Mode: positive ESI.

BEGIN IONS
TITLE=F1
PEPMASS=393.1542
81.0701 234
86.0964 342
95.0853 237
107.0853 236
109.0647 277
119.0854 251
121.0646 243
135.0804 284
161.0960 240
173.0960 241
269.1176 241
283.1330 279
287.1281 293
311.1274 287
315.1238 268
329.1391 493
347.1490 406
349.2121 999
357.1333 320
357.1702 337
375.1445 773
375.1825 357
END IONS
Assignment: Neutral losses: H2O to 375.1445, 2 H2O to 357.1333, CH2O2 to 347.1490, CH2O2 + H2O to 329.1391. By mass alone: 135.0804 C9H11O+, 121.0646 C8H9O+, 119.0854 C9H11+, 109.0647 C7H9O+, 107.0853 C8H11+, 95.0853 C7H11+, 86.0964 C5H12N+, 81.0701 C6H9+. Commonly read as 86.0964 (leucine or isoleucine immonium), though other structures fit. Observed at 5.3 min.

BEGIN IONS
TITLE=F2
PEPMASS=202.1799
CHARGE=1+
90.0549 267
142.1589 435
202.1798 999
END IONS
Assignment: C11H24NO2+; most likely C11H23NO2 as [M+H]+. No structure assigned. Class: Carboxylic acids and derivatives. Observed at 5.4 min.
Peak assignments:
- 202.1798 precursor
- 142.1589 C9H20N+
- 90.0549 C3H8NO2+

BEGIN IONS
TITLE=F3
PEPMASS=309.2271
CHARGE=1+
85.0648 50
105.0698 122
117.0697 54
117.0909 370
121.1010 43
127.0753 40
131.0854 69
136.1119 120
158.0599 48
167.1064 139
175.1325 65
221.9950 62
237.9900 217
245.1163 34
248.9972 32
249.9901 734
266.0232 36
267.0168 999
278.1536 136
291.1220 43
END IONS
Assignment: Best ion formula, uncertain: C15H33O6+. Some main peaks are unassigned, so the spectrum may be mixed. Observed at 5.4 min.

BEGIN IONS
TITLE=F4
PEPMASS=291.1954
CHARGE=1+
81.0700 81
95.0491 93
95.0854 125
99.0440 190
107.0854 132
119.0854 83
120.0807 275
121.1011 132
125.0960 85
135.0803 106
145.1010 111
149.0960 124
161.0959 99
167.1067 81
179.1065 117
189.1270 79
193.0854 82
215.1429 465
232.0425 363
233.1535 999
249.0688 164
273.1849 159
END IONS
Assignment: Neutral losses: H2O to 273.1849. By mass alone: 167.1067 C10H15O2+, 149.0960 C10H13O+, 145.1010 C11H13+, 135.0803 C9H11O+, 125.0960 C8H13O+, 119.0854 C9H11+, 107.0854 C8H11+, 99.0440 C5H7O2+, 95.0854 C7H11+, 95.0491 C6H7O+, 81.0700 C6H9+. Observed at 5.4 min.

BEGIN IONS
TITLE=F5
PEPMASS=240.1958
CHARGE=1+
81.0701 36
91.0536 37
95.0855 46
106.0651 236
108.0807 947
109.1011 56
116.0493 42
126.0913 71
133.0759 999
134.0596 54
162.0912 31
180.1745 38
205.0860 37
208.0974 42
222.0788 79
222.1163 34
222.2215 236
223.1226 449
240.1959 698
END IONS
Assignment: Best ion formula, uncertain: C14H26NO2+. Another ion of the same compound would help confirm this. Observed at 5.4 min.

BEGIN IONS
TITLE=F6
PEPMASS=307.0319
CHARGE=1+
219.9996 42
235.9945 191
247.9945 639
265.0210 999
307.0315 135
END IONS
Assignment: Best ion formula, uncertain: C12H11N4O2S2+. Observed at 5.4 min.
Peak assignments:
- 307.0315 precursor
- 265.0210 C10H9N4OS2+
- 247.9945 C10H6N3OS2+
- 235.9945 C9H6N3OS2+
- 219.9996 C9H6N3S2+

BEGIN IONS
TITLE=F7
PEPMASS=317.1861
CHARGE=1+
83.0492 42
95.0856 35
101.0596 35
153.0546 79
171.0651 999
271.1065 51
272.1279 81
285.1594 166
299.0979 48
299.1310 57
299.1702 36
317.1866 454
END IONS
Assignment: Ion formula C18H25N2O3+; adduct and structure open. Some main peaks are unassigned, so the spectrum may be mixed. Observed at 5.4 min.

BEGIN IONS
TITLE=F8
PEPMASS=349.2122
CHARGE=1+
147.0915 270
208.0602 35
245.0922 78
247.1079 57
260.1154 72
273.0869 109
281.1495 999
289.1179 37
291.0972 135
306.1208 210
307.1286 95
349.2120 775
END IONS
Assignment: Ion formula C19H29N2O4+; adduct and structure open. A better scan would help confirm this. Observed at 5.4 min.
Peak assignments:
- 349.2120 precursor
- 281.1495 C14H21N2O4+
- 247.1079 C13H15N2O3+
- 147.0915 C9H11N2+

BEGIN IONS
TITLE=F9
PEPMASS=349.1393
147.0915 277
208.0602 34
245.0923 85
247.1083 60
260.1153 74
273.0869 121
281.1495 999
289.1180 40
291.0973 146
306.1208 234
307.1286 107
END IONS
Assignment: Best ion formula, uncertain: C17H21N2O6+. Observed at 5.5 min.
Peak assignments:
- 307.1286 C15H19N2O5+
- 306.1208 C15H18N2O5+•
- 291.0973 C14H15N2O5+
- 289.1180 C15H17N2O4+
- 273.0869 C14H13N2O4+
- 247.1083 C13H15N2O3+
- 245.0923 C13H13N2O3+
- 147.0915 C9H11N2+

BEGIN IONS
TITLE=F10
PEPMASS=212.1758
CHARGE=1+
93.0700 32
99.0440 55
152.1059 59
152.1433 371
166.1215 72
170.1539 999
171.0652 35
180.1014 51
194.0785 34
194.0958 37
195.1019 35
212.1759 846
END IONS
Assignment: Best ion formula, uncertain: C11H22N3O+. Observed at 5.5 min.
Peak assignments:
- 212.1759 precursor
- 170.1539 C10H20NO+
- 152.1433 C10H18N+

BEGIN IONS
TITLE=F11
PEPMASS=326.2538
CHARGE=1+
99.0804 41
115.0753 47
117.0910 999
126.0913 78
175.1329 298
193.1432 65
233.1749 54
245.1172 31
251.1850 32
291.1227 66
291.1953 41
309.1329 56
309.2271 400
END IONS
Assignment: [M+NH4]+ of C15H32O6; a weak lead is PPG (5), CC(O)COC(C)COC(C)COC(C)COC(C)CO or something close to it. Class: Organooxygen compounds. Observed at 5.5 min.
Chance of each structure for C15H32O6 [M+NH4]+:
- PPG (5), CC(O)COC(C)COC(C)COC(C)COC(C)CO 0.32
- OCCCOCCCOCCCOCCCOCCCO 0.22
- CC(O)COCC(C)OCC(C)OCC(C)OCC(C)O (in silico) 0.06
- CC(O)COC(C)COCC(C)OCC(C)OCC(C)O 0.04
- CC(O)COCC(C)OC(C)COCC(C)OC(C)CO 0.03
- none of these 0.33
Peak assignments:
- 309.2271 C15H33O6+
- 233.1749 C12H25O4+
- 193.1432 C9H21O4+
- 175.1329 C9H19O3+
- 117.0910 C6H13O2+
- 115.0753 C6H11O2+
- 99.0804 C6H11O+

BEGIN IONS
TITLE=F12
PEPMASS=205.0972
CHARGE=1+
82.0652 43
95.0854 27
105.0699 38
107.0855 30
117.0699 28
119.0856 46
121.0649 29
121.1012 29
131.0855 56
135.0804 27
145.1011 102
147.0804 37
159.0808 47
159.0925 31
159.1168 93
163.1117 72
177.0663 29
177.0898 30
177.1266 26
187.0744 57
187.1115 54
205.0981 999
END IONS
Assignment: C11H13N2O2+; most likely C11H12N2O2 as [M+H]+. No structure assigned. Observed at 5.5 min.
Peak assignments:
- 205.0981 precursor
- 177.0663 C9H9N2O2+
- 159.0925 C10H11N2+
- 147.0804 C10H11O+
- 135.0804 C9H11O+
- 131.0855 C10H11+
- 121.0649 C8H9O+
- 119.0856 C9H11+
- 117.0699 C9H9+
- 107.0855 C8H11+
- 105.0699 C8H9+
- 95.0854 C7H11+
- 82.0652 C5H8N+

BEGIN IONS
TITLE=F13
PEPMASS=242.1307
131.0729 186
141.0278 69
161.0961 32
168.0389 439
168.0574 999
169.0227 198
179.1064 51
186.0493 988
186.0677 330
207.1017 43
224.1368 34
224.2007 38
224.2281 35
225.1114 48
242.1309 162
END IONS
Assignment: [M+H]+ of C13H20ClNO; best candidate, uncertain: threo-Dihydrobupropion, CC(NC(C)(C)C)C(O)c1cccc(Cl)c1. Observed at 5.5 min.

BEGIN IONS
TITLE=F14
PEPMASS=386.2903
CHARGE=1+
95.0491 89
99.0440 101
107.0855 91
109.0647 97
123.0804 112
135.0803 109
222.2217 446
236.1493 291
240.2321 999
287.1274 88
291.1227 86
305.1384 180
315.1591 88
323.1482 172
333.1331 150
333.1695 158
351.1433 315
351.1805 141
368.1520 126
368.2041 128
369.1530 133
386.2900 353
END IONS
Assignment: Neutral losses: C6H10O4 to 240.2321. By mass alone: 135.0803 C9H11O+, 123.0804 C8H11O+, 109.0647 C7H9O+, 107.0855 C8H11+, 99.0440 C5H7O2+, 95.0491 C6H7O+. Observed at 5.5 min.

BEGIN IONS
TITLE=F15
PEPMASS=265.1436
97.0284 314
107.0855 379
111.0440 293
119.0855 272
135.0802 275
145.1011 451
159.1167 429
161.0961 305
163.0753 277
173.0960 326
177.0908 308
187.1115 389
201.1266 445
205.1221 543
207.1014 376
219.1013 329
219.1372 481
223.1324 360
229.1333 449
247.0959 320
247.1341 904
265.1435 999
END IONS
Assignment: Ion formula C15H21O4+; adduct and structure open. Observed at 5.6 min.
Chance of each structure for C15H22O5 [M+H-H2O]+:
- artemisinin, CC1CCC2C(C)C(=O)OC3OC4(C)CCC1C32OO4 0.44
- none of these 0.56
Peak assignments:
- 265.1435 precursor
- 223.1324 C13H19O3+
- 219.1372 C14H19O2+
- 219.1013 C13H15O3+
- 207.1014 C12H15O3+
- 205.1221 C13H17O2+
- 201.1266 C14H17O+
- 187.1115 C13H15O+
- 177.0908 C11H13O2+
- 173.0960 C12H13O+
- 163.0753 C10H11O2+
- 161.0961 C11H13O+
- 159.1167 C12H15+
- 145.1011 C11H13+
- 135.0802 C9H11O+
- 119.0855 C9H11+
- 111.0440 C6H7O2+
- 107.0855 C8H11+
- 97.0284 C5H5O2+

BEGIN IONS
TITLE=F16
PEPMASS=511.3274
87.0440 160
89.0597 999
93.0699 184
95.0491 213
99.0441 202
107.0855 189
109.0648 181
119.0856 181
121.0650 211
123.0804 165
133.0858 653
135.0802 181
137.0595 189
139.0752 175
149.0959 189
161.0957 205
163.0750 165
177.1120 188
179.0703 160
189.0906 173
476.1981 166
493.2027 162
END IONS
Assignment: Best ion formula, uncertain: C28H47O8+. Observed at 5.6 min.
Chance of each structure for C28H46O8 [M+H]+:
- Pladienolide G, CCC(O)C(C)(O)C1OC1CC(C)C=CC=C(C)C1OC(=O)CC(O)CCC(C)(O)C(O)C=CC1C 0.07
- Pladienolide F, CCC(O)C(C)C1OC1CC(C)(O)C=CC=C(C)C1OC(=O)CC(O)CCC(C)(O)C(O)C=CC1C 0.04
- none of these 0.89
Peak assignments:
- 189.0906 C12H13O2+
- 179.0703 C10H11O3+
- 163.0750 C10H11O2+
- 161.0957 C11H13O+
- 149.0959 C10H13O+
- 139.0752 C8H11O2+
- 137.0595 C8H9O2+
- 135.0802 C9H11O+
- 123.0804 C8H11O+
- 121.0650 C8H9O+
- 119.0856 C9H11+
- 109.0648 C7H9O+
- 107.0855 C8H11+
- 99.0441 C5H7O2+
- 95.0491 C6H7O+
- 93.0699 C7H9+
- 87.0440 C4H7O2+

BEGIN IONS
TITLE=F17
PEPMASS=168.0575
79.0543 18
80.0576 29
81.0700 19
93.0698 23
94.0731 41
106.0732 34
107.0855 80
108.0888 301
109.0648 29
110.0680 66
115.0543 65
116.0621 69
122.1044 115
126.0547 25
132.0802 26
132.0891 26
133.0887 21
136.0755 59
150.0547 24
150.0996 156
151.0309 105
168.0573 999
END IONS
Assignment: Ion formula C9H11ClN+; adduct and structure open. May be an in-source fragment. Observed at 5.6 min.

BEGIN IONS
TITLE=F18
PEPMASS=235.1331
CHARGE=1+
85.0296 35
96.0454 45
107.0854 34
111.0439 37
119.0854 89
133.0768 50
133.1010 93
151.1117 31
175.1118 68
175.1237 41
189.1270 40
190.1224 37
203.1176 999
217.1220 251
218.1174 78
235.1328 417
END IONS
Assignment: Ion formula C14H19O3+; adduct and structure open. A better scan would help confirm this. Some main peaks are unassigned, so the spectrum may be mixed. Observed at 5.6 min.

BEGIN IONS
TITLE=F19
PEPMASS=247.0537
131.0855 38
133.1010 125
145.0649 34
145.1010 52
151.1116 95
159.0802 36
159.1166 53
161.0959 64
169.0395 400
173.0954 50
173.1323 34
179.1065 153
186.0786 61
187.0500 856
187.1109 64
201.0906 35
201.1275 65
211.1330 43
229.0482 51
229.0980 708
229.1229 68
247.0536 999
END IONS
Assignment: No annotation. Observed at 5.7 min.

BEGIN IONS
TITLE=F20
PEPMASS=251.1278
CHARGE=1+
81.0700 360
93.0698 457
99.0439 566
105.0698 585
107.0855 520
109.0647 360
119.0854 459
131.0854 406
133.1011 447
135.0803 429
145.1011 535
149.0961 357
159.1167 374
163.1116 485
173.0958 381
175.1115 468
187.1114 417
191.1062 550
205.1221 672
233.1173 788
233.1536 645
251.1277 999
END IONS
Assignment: C14H19O4+; most likely C14H18O4 as [M+H]+. No structure assigned. Observed at 5.7 min.
Peak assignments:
- 251.1277 precursor
- 233.1173 C14H17O3+
- 205.1221 C13H17O2+
- 191.1062 C12H15O2+
- 187.1114 C13H15O+
- 175.1115 C12H15O+
- 173.0958 C12H13O+
- 163.1116 C11H15O+
- 159.1167 C12H15+
- 149.0961 C10H13O+
- 145.1011 C11H13+
- 135.0803 C9H11O+
- 131.0854 C10H11+
- 119.0854 C9H11+
- 109.0647 C7H9O+
- 107.0855 C8H11+
- 105.0698 C8H9+
- 99.0439 C5H7O2+
- 93.0698 C7H9+
- 81.0700 C6H9+

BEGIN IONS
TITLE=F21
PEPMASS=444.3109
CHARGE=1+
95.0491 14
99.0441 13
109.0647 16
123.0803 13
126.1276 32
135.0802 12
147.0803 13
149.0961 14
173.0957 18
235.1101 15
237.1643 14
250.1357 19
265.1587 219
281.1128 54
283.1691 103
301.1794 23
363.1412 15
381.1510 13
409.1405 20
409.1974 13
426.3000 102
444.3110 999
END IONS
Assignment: C27H42NO4+; most likely C27H41NO4 as [M+H]+. No structure assigned. Observed at 5.7 min.

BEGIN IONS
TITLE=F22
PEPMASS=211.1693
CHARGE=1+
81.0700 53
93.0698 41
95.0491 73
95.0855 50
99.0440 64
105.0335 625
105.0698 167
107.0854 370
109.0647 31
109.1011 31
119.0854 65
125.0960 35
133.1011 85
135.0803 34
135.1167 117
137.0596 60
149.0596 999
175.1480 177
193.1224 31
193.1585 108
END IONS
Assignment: C13H23O2+; most likely C13H22O2 as [M+H]+. No structure assigned. Observed at 5.7 min.

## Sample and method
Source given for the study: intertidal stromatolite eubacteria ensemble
Mass spectrometer: Q Exactive
Preparation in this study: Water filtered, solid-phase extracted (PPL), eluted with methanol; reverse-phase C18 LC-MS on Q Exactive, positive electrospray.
This injection: material: pool water (dissolved organic matter); method: C18 reverse phase, positive ESI, Q Exactive; setting: stromatolite barrage pool; site: S8
Dataset: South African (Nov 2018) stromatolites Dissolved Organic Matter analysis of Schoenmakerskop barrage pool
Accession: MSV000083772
